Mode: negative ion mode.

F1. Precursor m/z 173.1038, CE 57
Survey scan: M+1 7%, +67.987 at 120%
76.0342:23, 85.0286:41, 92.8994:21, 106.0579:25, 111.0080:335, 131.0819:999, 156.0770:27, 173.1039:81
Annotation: [M-H]- of C6H14N4O2; best candidate, uncertain: Arginine, NC(N)=NCCCC(N)C(=O)O. Class: Carboxylic acids and derivatives. (p = 0.66). Eluted at 181 s.
Candidates for C6H14N4O2 [M-H]-, with the chance of each: Arginine, NC(N)=NCCCC(N)C(=O)O, p=66%; none of these, p=34%
Peak formulas, by exact mass: 85.0286 = C4H5O2- (C2H8N4 lost); 131.0819 = C5H11N2O2- (CH2N2 lost); 173.1039 = C6H13N4O2- (precursor)

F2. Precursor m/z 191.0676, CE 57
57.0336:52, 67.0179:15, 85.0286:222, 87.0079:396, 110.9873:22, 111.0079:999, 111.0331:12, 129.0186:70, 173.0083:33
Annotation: Best ion formula, uncertain: C6H11N2O5-. (p = 0.80) The spectrum may be mixed. Eluted at 182 s.
Peak formulas, by exact mass: 57.0336 = C3H5O-; 85.0286 = C4H5O2-; 87.0079 = C3H3O3-; 111.0079 = C5H3O3- (CH8N2O2 lost); 129.0186 = C5H5O4- (CH6N2O lost)

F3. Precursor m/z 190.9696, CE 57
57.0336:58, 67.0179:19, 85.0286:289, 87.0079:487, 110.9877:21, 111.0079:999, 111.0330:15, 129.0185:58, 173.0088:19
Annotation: Unknown. The spectrum may be mixed. Eluted at 183 s.

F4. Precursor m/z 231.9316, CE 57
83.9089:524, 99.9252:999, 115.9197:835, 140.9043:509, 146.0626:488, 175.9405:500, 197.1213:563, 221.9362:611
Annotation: Likely inorganic or metal-containing ion. (p = 0.65). Eluted at 186 s.

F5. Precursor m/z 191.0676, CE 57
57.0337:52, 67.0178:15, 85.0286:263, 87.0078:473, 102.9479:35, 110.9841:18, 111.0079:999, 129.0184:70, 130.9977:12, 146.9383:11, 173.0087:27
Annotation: Best ion formula, uncertain: C6H11N2O5-. (p = 0.80) The spectrum may be mixed. Eluted at 187 s.
Peak formulas, by exact mass: 57.0337 = C3H5O-; 85.0286 = C4H5O2-; 87.0078 = C3H3O3-; 111.0079 = C5H3O3- (CH8N2O2 lost); 129.0184 = C5H5O4- (CH6N2O lost)

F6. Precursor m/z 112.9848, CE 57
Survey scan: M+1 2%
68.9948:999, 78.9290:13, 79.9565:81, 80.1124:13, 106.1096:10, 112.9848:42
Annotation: [M-H]- of C2HF3O2; best candidate, uncertain: Trifluoroacetic acid, O=C(O)C(F)(F)F. (p = 0.60). Eluted at 187 s.
Candidates for C2HF3O2 [M-H]-, with the chance of each: Trifluoroacetic acid, O=C(O)C(F)(F)F, p=60%; none of these, p=40%
Peak formulas, by exact mass: 68.9948 = CF3- (CO2 lost); 112.9848 = C2F3O2- (precursor)

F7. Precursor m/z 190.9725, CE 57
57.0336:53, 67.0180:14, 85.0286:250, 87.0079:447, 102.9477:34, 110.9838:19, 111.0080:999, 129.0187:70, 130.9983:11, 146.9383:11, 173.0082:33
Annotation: Unassigned. The spectrum may be mixed. Eluted at 188 s.

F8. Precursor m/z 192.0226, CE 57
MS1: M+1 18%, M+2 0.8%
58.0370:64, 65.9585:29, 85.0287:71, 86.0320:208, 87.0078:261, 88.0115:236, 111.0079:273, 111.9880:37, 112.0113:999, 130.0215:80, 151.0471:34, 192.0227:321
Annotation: Ion formula C6H7O7-; adduct and structure open. The selected precursor is its M+1 isotope peak. Eluted at 188 s.

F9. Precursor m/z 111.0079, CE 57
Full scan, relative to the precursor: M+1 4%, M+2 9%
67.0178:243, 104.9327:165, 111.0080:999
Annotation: Ion C5H3O3-, likely [M-H]- of C5H4O3; structure open. (p = 0.86). Eluted at 188 s.
Candidates for C5H4O3 [M-H]-, with the chance of each: 3-Furoic acid, O=C(O)c1ccoc1, p=7%; 2-Furoic acid, O=C(O)c1ccco1, p=5%; none of these, p=88%
Peak formulas, by exact mass: 67.0178 = C4H3O- (CO2 lost); 111.0080 = C5H3O3- (precursor)

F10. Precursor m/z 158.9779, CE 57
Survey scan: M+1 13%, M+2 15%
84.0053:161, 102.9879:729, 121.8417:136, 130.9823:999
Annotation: Reads as magnesium adduct ion (MgC3H3O6-). (p = 0.62). Eluted at 189 s.

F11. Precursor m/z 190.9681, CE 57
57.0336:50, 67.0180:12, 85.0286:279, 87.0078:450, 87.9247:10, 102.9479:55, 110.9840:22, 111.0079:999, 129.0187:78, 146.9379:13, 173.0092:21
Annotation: Unassigned. The spectrum may be mixed. Eluted at 190 s.

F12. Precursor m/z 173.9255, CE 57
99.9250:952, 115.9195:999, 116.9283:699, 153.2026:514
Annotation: Likely metal adduct ion. (p = 0.86). Eluted at 190 s.

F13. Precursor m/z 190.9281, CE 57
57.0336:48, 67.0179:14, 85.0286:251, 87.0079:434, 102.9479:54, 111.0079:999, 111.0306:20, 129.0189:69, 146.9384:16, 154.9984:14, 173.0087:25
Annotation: Likely inorganic or metal-containing ion. A better scan would help confirm this. (p = 0.78) The spectrum may be mixed. Eluted at 190 s.

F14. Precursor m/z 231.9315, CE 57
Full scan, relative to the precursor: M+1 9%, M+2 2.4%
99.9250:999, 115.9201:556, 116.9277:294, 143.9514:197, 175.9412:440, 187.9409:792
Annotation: Likely inorganic or metal-containing ion. (p = 0.80). Eluted at 191 s.

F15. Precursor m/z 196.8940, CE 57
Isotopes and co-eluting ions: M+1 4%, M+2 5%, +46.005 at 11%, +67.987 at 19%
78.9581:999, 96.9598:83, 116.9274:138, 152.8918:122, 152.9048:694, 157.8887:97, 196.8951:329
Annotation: Likely inorganic or metal-containing ion. A better scan would help confirm this. (p = 0.78). Eluted at 191 s.

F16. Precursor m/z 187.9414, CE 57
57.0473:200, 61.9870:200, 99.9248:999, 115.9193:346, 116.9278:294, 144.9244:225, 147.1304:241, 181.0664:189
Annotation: Likely inorganic or metal-containing ion. (p = 0.80). Eluted at 191 s.

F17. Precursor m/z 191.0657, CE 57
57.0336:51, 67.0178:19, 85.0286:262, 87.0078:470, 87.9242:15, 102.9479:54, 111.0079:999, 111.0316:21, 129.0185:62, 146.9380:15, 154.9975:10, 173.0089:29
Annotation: Best ion formula, uncertain: C6H11N2O5-. A better scan would help confirm this. (p = 0.78) The spectrum may be mixed. Eluted at 191 s.
Peak formulas, by exact mass: 57.0336 = C3H5O-; 85.0286 = C4H5O2-; 87.0078 = C3H3O3-; 111.0079 = C5H3O3- (CH8N2O2 lost); 129.0185 = C5H5O4- (CH6N2O lost)

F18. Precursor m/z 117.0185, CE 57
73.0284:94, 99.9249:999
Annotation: Ion formula C4H5O4-; adduct and structure open. The spectrum may be mixed. Eluted at 191 s.

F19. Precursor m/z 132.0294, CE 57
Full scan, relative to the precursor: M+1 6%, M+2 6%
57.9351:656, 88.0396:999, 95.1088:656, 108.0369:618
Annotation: Ion C4H6NO4-, likely [M-H]- of C4H7NO4; structure open. Some main peaks are unassigned, so the spectrum may be mixed. Eluted at 191 s.

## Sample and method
Acquired on: Thermo Q Exactive HF hybrid Orbitrap
Medium: Brain Heart Infusion
Dose: 20 µM
Treatment: Clonidinehydrochloride
Material: bacterial growth medium
Run type: medium control
Title: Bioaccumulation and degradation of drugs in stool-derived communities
